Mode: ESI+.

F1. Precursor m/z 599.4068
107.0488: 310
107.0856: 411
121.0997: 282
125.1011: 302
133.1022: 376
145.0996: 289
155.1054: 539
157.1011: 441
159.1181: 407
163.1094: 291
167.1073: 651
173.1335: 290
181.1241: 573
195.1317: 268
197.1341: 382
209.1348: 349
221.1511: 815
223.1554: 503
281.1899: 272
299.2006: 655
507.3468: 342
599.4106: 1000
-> By mass alone: 157.1011 C12H13+, 107.0856 C8H11+, 107.0488 C7H7O+. It comes off at 10.0 min.

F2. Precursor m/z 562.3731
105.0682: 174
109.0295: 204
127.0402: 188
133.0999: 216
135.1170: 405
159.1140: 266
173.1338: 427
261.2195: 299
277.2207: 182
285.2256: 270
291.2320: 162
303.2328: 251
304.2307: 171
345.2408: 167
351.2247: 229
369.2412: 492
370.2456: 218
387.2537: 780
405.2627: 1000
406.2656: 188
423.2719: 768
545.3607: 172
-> The ion is C32H52NO7+. It comes off at 10.1 min.

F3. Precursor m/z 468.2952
81.0680: 85
95.0850: 121 "C7H11+"
107.0840: 73
109.1009: 131 "C8H13+"
119.0837: 54
121.1001: 73
123.1165: 143
135.1153: 106
147.1140: 71
149.1321: 114
159.1162: 100 "C12H15+"
161.1298: 59
163.1471: 133 "C12H19+"
173.1304: 91
175.1472: 99
191.1384: 58
243.2101: 256 "C18H27+"
261.2211: 1000 "C18H29O+"
262.2250: 109
451.2685: 598 "C25H39O7+"
452.2722: 86
468.2942: 885 "C25H42NO7+ precursor"
-> Best ion formula, uncertain: C25H42NO7+. It comes off at 10.0 min.

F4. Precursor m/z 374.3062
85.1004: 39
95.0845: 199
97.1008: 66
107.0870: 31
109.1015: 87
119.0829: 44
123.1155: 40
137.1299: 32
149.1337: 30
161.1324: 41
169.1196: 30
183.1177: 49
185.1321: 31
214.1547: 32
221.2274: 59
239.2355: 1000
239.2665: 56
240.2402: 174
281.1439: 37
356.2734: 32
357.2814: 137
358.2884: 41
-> Formula candidates: C24H40NO2+ (score 0.43, explains 46%). By mass alone: 109.1015 C8H13+, 97.1008 C7H13+, 95.0845 C7H11+. It comes off at 10.2 min.

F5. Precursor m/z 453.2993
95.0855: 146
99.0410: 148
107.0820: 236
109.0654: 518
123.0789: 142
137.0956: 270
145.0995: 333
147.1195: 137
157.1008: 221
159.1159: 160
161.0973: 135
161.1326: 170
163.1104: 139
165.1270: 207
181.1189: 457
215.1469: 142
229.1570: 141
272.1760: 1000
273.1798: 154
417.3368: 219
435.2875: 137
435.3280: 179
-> Best ion formula, uncertain: C29H41O4+. It comes off at 10.1 min.

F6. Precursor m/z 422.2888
71.0847: 28
95.0866: 23
107.0885: 27
109.1003: 153 "C8H13+"
113.1316: 72 "C8H17+"
113.1467: 17
121.1007: 26
123.1166: 20
127.1108: 1000 "C8H15O+"
128.1130: 70
145.1076: 19
147.1144: 18
149.0224: 507 "C8H5O3+"
150.0223: 25
161.1336: 16
167.0328: 68 "C8H7O4+"
187.1481: 19
189.1459: 18
201.1636: 38
261.1508: 24
261.2166: 21
405.3482: 22
-> Best ion formula, uncertain: C24H40NO5+. It comes off at 10.2 min.

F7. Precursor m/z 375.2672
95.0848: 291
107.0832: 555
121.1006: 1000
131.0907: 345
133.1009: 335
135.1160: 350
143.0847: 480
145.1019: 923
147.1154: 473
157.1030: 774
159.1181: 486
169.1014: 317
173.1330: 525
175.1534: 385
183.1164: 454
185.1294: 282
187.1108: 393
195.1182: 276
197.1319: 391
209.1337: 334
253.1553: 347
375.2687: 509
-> Best ion formula, uncertain: C27H35O+. This ion alone may not settle the call. It comes off at 9.9 min.

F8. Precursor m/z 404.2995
71.0870: 22
81.0694: 20
83.0843: 15
85.1014: 40
95.0843: 65 "C7H11+"
97.1001: 24
99.1156: 14
109.0999: 64 "C8H13+"
111.1192: 18
123.1155: 42
125.1314: 15
127.1457: 21
137.1311: 40 "C10H17+"
139.1480: 11
165.1682: 14
221.2248: 34
239.2361: 1000 "C16H31O+"
240.2386: 111
256.2604: 12
387.2729: 151 "C21H39O6+"
388.2693: 17
404.2988: 43 "C21H42NO6+ precursor"
-> C21H42NO6+; most likely C21H38O6 as [M+NH4]+. No structure assigned. It comes off at 10.1 min.

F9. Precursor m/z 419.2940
105.0689: 267 "C8H9+"
107.0846: 233 "C8H11+"
109.0645: 312 "C7H9O+"
119.0867: 526
131.0851: 306 "C10H11+"
133.1009: 586
135.1172: 304
143.0851: 231 "C11H11+"
145.1004: 782 "C11H13+"
147.1157: 329
149.0949: 227 "C10H13O+"
157.1008: 705 "C12H13+"
159.1155: 568 "C12H15+"
171.1144: 395
173.1320: 473
175.1492: 369
187.1478: 830 "C14H19+"
199.1473: 399 "C15H19+"
201.1276: 288 "C14H17O+"
209.1304: 347
221.1337: 302
401.2883: 1000
-> The ion is C29H39O2+. It comes off at 10.0 min.

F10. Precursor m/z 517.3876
83.0851: 31
95.0866: 26
97.0249: 48
109.0289: 32
109.1003: 37
127.0388: 205 "C6H7O3+"
133.0869: 28
139.1477: 26
145.0490: 231 "C6H9O4+"
239.2361: 275 "C16H31O+"
240.2395: 37
257.2443: 28
329.1960: 37
383.2763: 679 "C22H39O5+"
384.2761: 73
401.2881: 1000
402.2910: 118
421.3395: 43
439.3560: 122 "C30H47O2+"
457.3644: 55 "C30H49O3+"
500.3427: 42
517.3862: 138 "C32H53O5+ precursor"
-> Best ion formula, uncertain: C32H53O5+. It comes off at 10.1 min.

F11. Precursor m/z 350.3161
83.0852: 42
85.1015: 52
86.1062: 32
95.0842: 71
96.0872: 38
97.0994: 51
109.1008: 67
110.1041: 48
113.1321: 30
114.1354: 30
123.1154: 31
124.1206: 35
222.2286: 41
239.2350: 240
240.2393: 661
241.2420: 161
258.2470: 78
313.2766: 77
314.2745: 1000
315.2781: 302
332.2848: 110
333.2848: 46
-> By mass alone: 109.1008 C8H13+, 85.1015 C6H13+. It comes off at 10.2 min.

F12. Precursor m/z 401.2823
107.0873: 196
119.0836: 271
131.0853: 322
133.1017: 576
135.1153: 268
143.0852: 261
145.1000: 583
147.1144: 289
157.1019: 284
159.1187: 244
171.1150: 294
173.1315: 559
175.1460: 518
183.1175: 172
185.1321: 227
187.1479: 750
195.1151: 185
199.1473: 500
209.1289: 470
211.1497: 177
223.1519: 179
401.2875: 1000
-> By mass alone: 145.1000 C11H13+, 143.0852 C11H11+, 131.0853 C10H11+. It comes off at 10.0 min.

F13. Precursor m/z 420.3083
105.0697: 440 "C8H9+"
107.0850: 548 "C8H11+"
119.0855: 369 "C9H11+"
123.1168: 200
125.0948: 373 "C8H13O+"
131.0854: 204 "C10H11+"
133.1018: 455
143.0851: 531 "C11H11+"
147.1177: 987
149.0964: 238 "C10H13O+"
151.1101: 809
157.1006: 792 "C12H13+"
158.1035: 252
159.1169: 1000 "C12H15+"
161.0940: 235
169.1215: 440 "C10H17O2+"
173.1321: 388
175.1484: 243
189.1657: 212
199.1483: 484 "C15H19+"
217.1576: 659 "C15H21O+"
420.3085: 367 "C25H42NO4+ precursor"
-> Best ion formula, uncertain: C25H42NO4+. The call may need more than this one scan. It comes off at 9.9 min.

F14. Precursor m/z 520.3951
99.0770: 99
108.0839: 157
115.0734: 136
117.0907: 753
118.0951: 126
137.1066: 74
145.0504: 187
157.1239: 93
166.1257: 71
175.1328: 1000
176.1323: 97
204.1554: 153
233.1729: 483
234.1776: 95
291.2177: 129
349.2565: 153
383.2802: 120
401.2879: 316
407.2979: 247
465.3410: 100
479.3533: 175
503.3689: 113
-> Formula candidates: C26H54N3O7+ (score 0.55, explains 61%); C27H50N7O3+ (score 0.45, explains 77%). Under C26H54N3O7+: assigned ions: 503.3689 C26H51N2O7+, 407.2979 C21H43O7+, 401.2879 C22H41O6+, 349.2565 C18H37O6+, 175.1328 C9H19O3+, 137.1066 C8H13N2+, 117.0907 C6H13O2+. Losses from the precursor: NH3 to 503.3689. It comes off at 10.0 min.

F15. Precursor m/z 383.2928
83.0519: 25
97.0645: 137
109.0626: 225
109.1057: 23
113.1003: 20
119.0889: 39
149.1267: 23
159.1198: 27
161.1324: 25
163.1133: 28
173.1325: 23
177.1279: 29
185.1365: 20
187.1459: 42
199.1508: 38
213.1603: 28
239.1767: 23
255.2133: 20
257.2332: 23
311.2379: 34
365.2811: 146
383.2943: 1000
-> The ion is C26H39O2+. It comes off at 9.9 min.

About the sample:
Source given for the study: eudicotyledons
Mass spectrometer: Maxis II q-TOF
Preparation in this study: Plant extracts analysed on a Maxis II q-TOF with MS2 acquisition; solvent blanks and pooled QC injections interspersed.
Project: Various plant parts
